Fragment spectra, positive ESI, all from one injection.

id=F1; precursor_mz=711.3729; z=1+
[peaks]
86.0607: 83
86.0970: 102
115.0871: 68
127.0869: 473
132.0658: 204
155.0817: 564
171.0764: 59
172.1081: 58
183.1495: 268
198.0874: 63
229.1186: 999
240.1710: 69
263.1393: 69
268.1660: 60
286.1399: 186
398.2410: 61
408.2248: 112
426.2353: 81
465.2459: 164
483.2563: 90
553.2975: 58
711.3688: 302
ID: Fragments with one fitting formula: 172.1081 C7H14N3O2+, 171.0764 C7H11N2O3+, 155.0817 C7H11N2O2+, 132.0658 C5H10NO3+, 127.0869 C6H11N2O+, 115.0871 C5H11N2O+, 86.0970 C5H12N+, 86.0607 C4H8NO+. Observed at 2.4 min.

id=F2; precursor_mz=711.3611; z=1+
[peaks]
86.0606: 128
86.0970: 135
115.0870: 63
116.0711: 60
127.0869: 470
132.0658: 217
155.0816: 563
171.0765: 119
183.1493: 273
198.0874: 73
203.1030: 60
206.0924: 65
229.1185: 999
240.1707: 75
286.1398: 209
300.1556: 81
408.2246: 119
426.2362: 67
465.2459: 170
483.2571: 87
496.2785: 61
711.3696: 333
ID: Fragments with one fitting formula: 171.0765 C7H11N2O3+, 132.0658 C5H10NO3+, 127.0869 C6H11N2O+, 116.0711 C5H10NO2+, 115.0870 C5H11N2O+, 86.0970 C5H12N+, 86.0606 C4H8NO+. Observed at 2.4 min.

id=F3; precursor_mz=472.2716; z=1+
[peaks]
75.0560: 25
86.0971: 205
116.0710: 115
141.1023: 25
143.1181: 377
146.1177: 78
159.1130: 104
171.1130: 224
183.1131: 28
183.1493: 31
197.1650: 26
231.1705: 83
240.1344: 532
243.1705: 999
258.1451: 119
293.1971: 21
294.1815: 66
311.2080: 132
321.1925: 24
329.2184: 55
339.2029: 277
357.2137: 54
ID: Fragments with one fitting formula: 159.1130 C7H15N2O2+, 146.1177 C7H16NO2+, 143.1181 C7H15N2O+, 116.0710 C5H10NO2+, 86.0971 C5H12N+. Observed at 2.7 min.

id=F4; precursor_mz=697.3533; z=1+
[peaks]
86.0607: 233 [C4H8NO+]
86.0971: 67 [C5H12N+]
116.0710: 386 [C5H10NO2+]
127.0868: 37
143.0817: 179 [C6H11N2O2+]
155.0816: 33
169.1337: 30
171.0766: 526 [C7H11N2O3+]
173.0923: 287 [C7H13N2O3+]
188.1032: 207 [C7H14N3O3+]
197.1286: 25
228.0982: 34
256.1658: 67 [C12H22N3O3+]
284.1605: 58 [C13H22N3O4+]
286.1400: 999 [C12H20N3O5+]
299.1355: 68
313.1870: 23
341.1817: 25
384.2262: 116
412.2197: 139
569.2936: 131 [C25H41N6O9+]
697.3552: 43 [precursor]
ID: [M+H]+ of C30H48N8O11; a weak lead is CC(C)CC(NC(=O)CNC(=O)C1CC(O)CN1C(=O)C(C)NC(=O)CN)C(=O)N1CC(O)CC1C(=O)NCC(=O)N1CCCC1C(=O)O or something close to it. Observed at 2.6 min.
Possible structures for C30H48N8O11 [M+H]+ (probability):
CC(C)CC(NC(=O)CNC(=O)C1CC(O)CN1C(=O)C(C)NC(=O)CN)C(=O)N1CC(O)CC1C(=O)NCC(=O)N1CCCC1C(=O)O 0.11
something else 0.89

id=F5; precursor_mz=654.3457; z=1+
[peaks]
86.0971: 54 [C5H12N+]
127.0869: 289 [C6H11N2O+]
132.0657: 159 [C5H10NO3+]
155.0816: 353 [C7H11N2O2+]
159.0765: 27
183.1494: 339 [C10H19N2O+]
229.1185: 999 [C10H17N2O4+]
238.1188: 65 [C11H16N3O3+]
240.1708: 41 [C12H22N3O2+]
256.1293: 106 [C11H18N3O4+]
268.1660: 38
286.1399: 190 [C12H20N3O5+]
341.2186: 111
369.2137: 59
380.2296: 31
398.2402: 50
408.2245: 83
426.2352: 79
496.2772: 83 [C23H38N5O7+]
505.2774: 27
523.2880: 47 [C24H39N6O7+]
654.3471: 166 [precursor]
ID: Likely formula C29H47N7O10 ([M+H]+, ion C29H48N7O10+). Likely class: Polypeptides. Observed at 2.4 min.

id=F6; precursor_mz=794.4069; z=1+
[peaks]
86.0607: 365 [C4H8NO+]
115.0871: 93 [C5H11N2O+]
127.0868: 303 [C6H11N2O+]
132.0658: 249 [C5H10NO3+]
141.1023: 125 [C7H13N2O+]
143.0817: 169 [C6H11N2O2+]
155.0816: 387 [C7H11N2O2+]
169.0973: 163 [C8H13N2O2+]
171.0766: 749 [C7H11N2O3+]
212.1395: 126 [C10H18N3O2+]
226.1189: 201 [C10H16N3O3+]
229.1185: 999 [C10H17N2O4+]
268.1294: 251 [C12H18N3O4+]
286.1399: 221 [C12H20N3O5+]
311.1718: 195
339.1666: 243
396.1876: 382
454.2297: 163
538.2987: 122
566.2941: 205
624.2994: 807 [C27H42N7O10+]
794.4070: 284 [precursor]
ID: Ion formula probably C35H56N9O12+. Observed at 2.5 min.

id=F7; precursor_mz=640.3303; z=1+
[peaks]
86.0606: 346 [C4H8NO+]
86.0970: 128 [C5H12N+]
116.0710: 444 [C5H10NO2+]
127.0868: 59 [C6H11N2O+]
143.0816: 183 [C6H11N2O2+]
143.1181: 51 [C7H15N2O+]
155.0816: 59 [C7H11N2O2+]
157.0973: 87 [C7H13N2O2+]
171.0765: 663 [C7H11N2O3+]
173.0922: 347 [C7H13N2O3+]
185.0922: 149 [C8H13N2O3+]
203.1028: 175 [C8H15N2O4+]
229.1184: 44 [C10H17N2O4+]
242.1136: 270 [C10H16N3O4+]
256.1657: 103 [C12H22N3O3+]
284.1605: 125 [C13H22N3O4+]
286.1399: 999 [C12H20N3O5+]
300.1554: 254 [C13H22N3O5+]
327.2028: 220
355.1978: 104
470.2248: 161 [C20H32N5O8+]
640.3314: 383 [precursor]
ID: Ion formula probably C28H46N7O10+. A better scan would help confirm this. Observed at 2.5 min.

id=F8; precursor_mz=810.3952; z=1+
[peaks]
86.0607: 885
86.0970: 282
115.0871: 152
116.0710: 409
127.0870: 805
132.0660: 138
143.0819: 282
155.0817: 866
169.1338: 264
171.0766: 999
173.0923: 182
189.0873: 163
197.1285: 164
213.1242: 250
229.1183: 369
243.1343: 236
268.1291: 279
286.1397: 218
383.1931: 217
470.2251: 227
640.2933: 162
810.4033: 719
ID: Fragments with one fitting formula: 173.0923 C7H13N2O3+, 171.0766 C7H11N2O3+, 155.0817 C7H11N2O2+, 143.0819 C6H11N2O2+, 132.0660 C5H10NO3+, 127.0870 C6H11N2O+, 116.0710 C5H10NO2+, 115.0871 C5H11N2O+, 86.0970 C5H12N+, 86.0607 C4H8NO+. Observed at 2.6 min.

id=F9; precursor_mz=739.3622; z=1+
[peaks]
84.0450: 56 [C4H6NO+]
86.0607: 115 [C4H8NO+]
116.0710: 429 [C5H10NO2+]
127.0869: 317 [C6H11N2O+]
129.1025: 81 [C6H13N2O+]
142.0501: 59 [C6H8NO3+]
143.0817: 64 [C6H11N2O2+]
143.1181: 57 [C7H15N2O+]
155.0816: 318 [C7H11N2O2+]
171.0765: 207 [C7H11N2O3+]
173.0923: 220 [C7H13N2O3+]
183.0766: 75 [C8H11N2O3+]
211.1081: 67 [C10H15N2O3+]
268.1295: 123 [C12H18N3O4+]
286.1399: 565 [C12H20N3O5+]
325.1509: 85
383.1928: 999
397.2089: 67
440.2141: 208
583.2732: 64 [C25H39N6O10+]
624.3010: 68
739.3645: 214 [precursor]
ID: Likely formula C32H50N8O12 ([M+H]+, ion C32H51N8O12+). Observed at 2.5 min.

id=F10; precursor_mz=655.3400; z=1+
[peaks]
86.0607: 268 [C4H8NO+]
86.0971: 284 [C5H12N+]
116.0710: 418 [C5H10NO2+]
126.0553: 93 [C6H8NO2+]
127.0870: 179 [C6H11N2O+]
130.0865: 225 [C6H12NO2+]
143.0817: 166 [C6H11N2O2+]
155.0817: 202 [C7H11N2O2+]
169.1335: 89 [C9H17N2O+]
171.0767: 398 [C7H11N2O3+]
173.0923: 315 [C7H13N2O3+]
197.1287: 104 [C10H17N2O2+]
211.1077: 99 [C10H15N2O3+]
229.1168: 130
231.1707: 165 [C11H23N2O3+]
239.1026: 124 [C11H15N2O4+]
268.1658: 86 [C13H22N3O3+]
286.1399: 999 [C12H20N3O5+]
342.2141: 160
370.2096: 90
407.1929: 85
655.3493: 98 [precursor]
ID: Likely formula C28H46N8O10 ([M+H]+, ion C28H47N8O10+). Observed at 2.7 min.

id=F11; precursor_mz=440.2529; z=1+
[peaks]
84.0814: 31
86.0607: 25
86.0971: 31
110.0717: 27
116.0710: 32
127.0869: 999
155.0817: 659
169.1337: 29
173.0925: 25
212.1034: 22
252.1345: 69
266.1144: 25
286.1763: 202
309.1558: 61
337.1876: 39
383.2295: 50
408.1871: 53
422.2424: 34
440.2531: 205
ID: Fragments with one fitting formula: 155.0817 C7H11N2O2+, 127.0869 C6H11N2O+. Tentative formulas, best first: C23H35N3NaO4+ (87% of fragment height). Observed at 2.6 min.

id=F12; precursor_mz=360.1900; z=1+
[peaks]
84.0814: 167 [C5H10N+]
86.0970: 37
91.0547: 66 [C7H7+]
120.0810: 34
129.1024: 79 [C6H13N2O+]
130.0864: 37
147.1129: 30
158.0965: 73 [C11H12N+]
167.1180: 47 [C9H15N2O+]
186.0914: 999 [C12H12NO+]
211.1078: 27
213.1233: 70 [C10H17N2O3+]
214.0865: 77 [C13H12NO2+]
360.1913: 385 [precursor]
ID: Ion formula probably C19H26N3O4+. Observed at 2.4 min.

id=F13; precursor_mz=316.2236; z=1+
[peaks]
118.0866: 36
171.1493: 999 [C9H19N2O+]
199.1443: 481 [C10H19N2O2+]
217.1549: 218 [C10H21N2O3+ (loss of C5H9NO)]
ID: [M+H]+ of C15H29N3O4; a weak lead is CC(C)C(N)C(=O)NC(C(=O)NC(C(=O)O)C(C)C)C(C)C or something close to it. Observed at 2.5 min.
Possible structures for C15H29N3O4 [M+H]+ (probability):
CC(C)C(N)C(=O)NC(C(=O)NC(C(=O)O)C(C)C)C(C)C 0.44
something else 0.56

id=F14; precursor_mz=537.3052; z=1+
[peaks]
86.0971: 141 [C5H12N+]
116.0710: 146 [C5H10NO2+]
127.0869: 265 [C6H11N2O+]
136.0759: 165 [C8H10NO+]
155.0816: 999 [C7H11N2O2+]
173.0923: 332 [C7H13N2O3+]
183.1494: 985 [C10H19N2O+]
211.1443: 183 [C11H19N2O2+]
240.1708: 152 [C12H22N3O2+]
243.1705: 577 [C12H23N2O3+]
250.1554: 72 [C13H20N3O2+]
252.1344: 223 [C12H18N3O3+]
268.1657: 142 [C13H22N3O3+]
296.1619: 59 [C14H22N3O4+]
325.1875: 64 [C15H25N4O4+]
337.2236: 508
365.2186: 293 [C18H29N4O4+]
383.2292: 209 [C18H31N4O5+]
394.2454: 157 [C19H32N5O4+]
422.2402: 351 [C20H32N5O5+]
440.2502: 83 [C20H34N5O6+ (loss of C5H7NO)]
537.3041: 880 [precursor]
ID: [M+H]+ of C25H40N6O7; a weak lead is CCC(C)C(NC(=O)C1CCCN1C(=O)CNC(=O)C1CCCN1)C(=O)NCC(=O)N1CCCC1C(=O)O or something close to it. Likely class: Polypeptides. Observed at 2.6 min.
Possible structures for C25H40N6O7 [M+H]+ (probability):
CCC(C)C(NC(=O)C1CCCN1C(=O)CNC(=O)C1CCCN1)C(=O)NCC(=O)N1CCCC1C(=O)O 0.29
CC(C)CC(NC(=O)C1CCCN1C(=O)CNC(=O)C1CCCN1)C(=O)NCC(=O)N1CCCC1C(=O)O (in silico) 0.07
something else 0.64

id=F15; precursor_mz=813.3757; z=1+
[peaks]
86.0606: 87 [C4H8NO+]
116.0710: 272 [C5H10NO2+]
143.0816: 63 [C6H11N2O2+]
165.1024: 490 [C9H13N2O+]
171.0765: 200 [C7H11N2O3+]
173.0923: 180 [C7H13N2O3+]
183.0767: 73 [C8H11N2O3+]
211.1078: 118 [C10H15N2O3+]
250.1189: 57 [C12H16N3O3+]
263.1391: 868 [C14H19N2O3+]
266.1137: 287 [C12H16N3O4+]
268.1294: 83 [C12H18N3O4+]
278.1135: 54 [C13H16N3O4+]
286.1398: 746 [C12H20N3O5+]
333.1558: 415
379.1615: 402
383.1927: 867
408.1880: 479
418.1729: 52
436.1829: 999
533.2360: 88
551.2466: 377
ID: Likely formula C38H52N8O12 ([M+H]+, ion C38H53N8O12+). Observed at 2.4 min.

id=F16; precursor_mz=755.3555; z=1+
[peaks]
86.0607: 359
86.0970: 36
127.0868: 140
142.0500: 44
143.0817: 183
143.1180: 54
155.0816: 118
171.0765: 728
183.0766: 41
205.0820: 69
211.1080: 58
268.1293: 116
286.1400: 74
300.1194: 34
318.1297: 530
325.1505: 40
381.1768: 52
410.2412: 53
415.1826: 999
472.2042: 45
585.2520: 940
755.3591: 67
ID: Fragments with one fitting formula: 171.0765 C7H11N2O3+, 155.0816 C7H11N2O2+, 143.0817 C6H11N2O2+, 127.0868 C6H11N2O+, 86.0607 C4H8NO+. Tentative formulas, best first: C31H55N4O17+ (100% of fragment height). Observed at 2.4 min.

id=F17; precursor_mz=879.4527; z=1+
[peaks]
86.0598: 168 [C4H8NO+]
86.0971: 131 [C5H12N+]
127.0869: 643 [C6H11N2O+]
136.0759: 95 [C8H10NO+]
142.0501: 79 [C6H8NO3+]
155.0817: 530 [C7H11N2O2+]
171.0766: 177 [C7H11N2O3+]
183.1494: 350 [C10H19N2O+]
187.1079: 780 [C8H15N2O3+]
211.1080: 90 [C10H15N2O3+]
231.1704: 98 [C11H23N2O3+]
238.1187: 76 [C11H16N3O3+]
244.1293: 150 [C10H18N3O4+]
250.1191: 79 [C12H16N3O3+]
256.1290: 78 [C11H18N3O4+]
268.1286: 202
325.1513: 123
357.1772: 458
454.2300: 999
511.2517: 321
721.3902: 81
879.4582: 435 [precursor]
ID: Ion formula probably C39H63N10O13+. Observed at 2.7 min.

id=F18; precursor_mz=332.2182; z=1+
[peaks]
86.0970: 282 [C5H12N+]
87.0559: 66 [C3H7N2O+]
105.0663: 24
128.1073: 71 [C7H14NO+]
132.1021: 45 [C6H14NO2+]
173.1286: 999 [C8H17N2O2+]
201.1236: 185 [C9H17N2O3+]
ID: [M+H]+ of C15H29N3O5; a weak lead is Ser-Ile-Leu, CCC(C)C(NC(=O)C(N)CO)C(=O)NC(CC(C)C)C(=O)O or something close to it. Observed at 2.6 min.
Possible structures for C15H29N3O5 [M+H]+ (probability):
Ser-Ile-Ile, CCC(C)C(NC(=O)C(NC(=O)C(N)CO)C(C)CC)C(=O)O 0.16
Ser-Ile-Leu, CCC(C)C(NC(=O)C(N)CO)C(=O)NC(CC(C)C)C(=O)O 0.10
Ser-Leu-Leu, CC(C)CC(NC(=O)C(CC(C)C)NC(=O)C(N)CO)C(=O)O 0.04
Ser-Leu-Ile, CCC(C)C(NC(=O)C(CC(C)C)NC(=O)C(N)CO)C(=O)O 0.04
something else 0.66

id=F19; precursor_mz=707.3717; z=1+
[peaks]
86.0607: 170 [C4H8NO+]
86.0971: 128 [C5H12N+]
116.0710: 319 [C5H10NO2+]
127.0869: 769 [C6H11N2O+]
136.0759: 74 [C8H10NO+]
155.0817: 652 [C7H11N2O2+]
171.0766: 260 [C7H11N2O3+]
173.0923: 250 [C7H13N2O3+]
183.1494: 174 [C10H19N2O+]
195.1494: 99 [C11H19N2O+]
211.1081: 71 [C10H15N2O3+]
212.1033: 91 [C9H14N3O3+]
250.1555: 152 [C13H20N3O2+]
268.1297: 115 [C12H18N3O4+]
286.1400: 732 [C12H20N3O5+]
325.1512: 145
383.1929: 976
394.2455: 109
422.2441: 92 [C25H32N3O3+]
440.2142: 294 [C19H30N5O7+]
592.3093: 78 [C27H42N7O8+]
707.3735: 999 [precursor]
ID: Ion formula probably C32H51N8O10+. Observed at 2.7 min.

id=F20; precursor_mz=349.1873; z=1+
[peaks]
110.0602: 42 [C6H8NO+]
110.0714: 33
156.0770: 44 [C6H10N3O2+]
162.1026: 31
166.1228: 296 [C10H16NO+]
172.0870: 30
176.0820: 95 [C9H10N3O+]
190.0976: 999 [C10H12N3O+]
194.1178: 44 [C11H16NO2+]
204.0769: 21
218.0929: 234 [C11H12N3O2+]
303.1816: 120 [C16H23N4O2+ (loss of CH2O2)]
331.1763: 23
349.1856: 357 [precursor]
ID: Ion formula probably C17H25N4O4+. Likely class: Carboxylic acids and derivatives. Observed at 2.4 min.

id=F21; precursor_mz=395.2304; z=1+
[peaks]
84.0814: 310 [C5H10N+]
86.0971: 74 [C5H12N+]
151.0867: 75 [C8H11N2O+]
153.0660: 100 [C7H9N2O2+]
167.1544: 59 [C10H19N2+]
191.1180: 277 [C11H15N2O+]
193.1337: 44 [C11H17N2O+]
195.1494: 46 [C11H19N2O+]
197.1286: 115 [C10H17N2O2+]
207.1129: 47 [C11H15N2O2+]
218.1292: 50 [C12H16N3O+]
219.1130: 219 [C12H15N2O2+]
221.1285: 74 [C12H17N2O2+]
223.1442: 45 [C12H19N2O2+]
236.1395: 340 [C12H18N3O2+]
236.1756: 85 [C13H22N3O+]
247.1078: 64 [C13H15N2O3+]
264.1342: 176 [C13H18N3O3+]
294.1449: 105 [C14H20N3O4+]
332.1972: 44 [C18H26N3O3+ (loss of CH5NO2)]
378.2027: 287 [C19H28N3O5+ (loss of NH3)]
395.2295: 999 [precursor]
ID: Ion formula probably C19H31N4O5+. Observed at 2.6 min.

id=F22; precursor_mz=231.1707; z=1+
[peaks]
86.0970: 999 [C5H12N+]
118.0865: 34
132.1021: 128 [C6H14NO2+ (loss of C5H9NO)]
185.1650: 63 [C10H21N2O+ (loss of CH2O2)]
231.1704: 138 [precursor]
ID: [M+H]+ of C11H22N2O3; a weak lead is H-Ile-Val-OH, CCC(C)C(N)C(=O)NC(C(=O)O)C(C)C or something close to it. Likely class: Carboxylic acids and derivatives. Observed at 2.7 min.
Possible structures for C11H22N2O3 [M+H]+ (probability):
H-Ile-Val-OH, CCC(C)C(N)C(=O)NC(C(=O)O)C(C)C 0.26
Leucylvaline, CC(C)CC(N)C(=O)NC(C(=O)O)C(C)C 0.06
something else 0.68

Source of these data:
Species: Alteromonas
Mass spectrometer: Q Exactive
Run details: extract: PPL SPE, acidified to pH 2; genotype: wild type; medium: iron-supplemented medium
Project: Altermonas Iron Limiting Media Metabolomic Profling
